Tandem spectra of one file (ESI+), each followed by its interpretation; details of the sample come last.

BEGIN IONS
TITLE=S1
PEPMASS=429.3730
85.028 5 C4H5O2+
137.099 7
165.091 100 C10H13O2+
166.096 7
177.090 5
182.138 4
409.272 10
427.277 10
427.311 7
429.372 15 precursor
END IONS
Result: Ion formula probably C29H49O2+. (p = 0.82). Observed at 412 s.

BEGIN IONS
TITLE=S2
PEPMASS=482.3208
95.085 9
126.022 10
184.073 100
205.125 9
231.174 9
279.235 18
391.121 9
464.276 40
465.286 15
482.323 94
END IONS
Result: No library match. No formula scored well. Low-mass fragments fit 95.085 C7H11+. Observed at 413 s.

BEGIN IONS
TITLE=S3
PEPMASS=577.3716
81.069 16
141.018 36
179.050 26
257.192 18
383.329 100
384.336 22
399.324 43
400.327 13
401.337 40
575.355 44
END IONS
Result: Ion formula probably C33H53O8+. This scan alone may not settle the call. Observed at 437 s.

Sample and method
Sample origin: Mus musculus
MS platform: maXis
Study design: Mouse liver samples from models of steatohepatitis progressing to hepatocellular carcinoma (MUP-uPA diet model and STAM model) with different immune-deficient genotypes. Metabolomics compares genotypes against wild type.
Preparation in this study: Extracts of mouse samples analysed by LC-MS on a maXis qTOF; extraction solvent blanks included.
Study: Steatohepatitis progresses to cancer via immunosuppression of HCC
Keywords: HCC, NAFLD, NASH
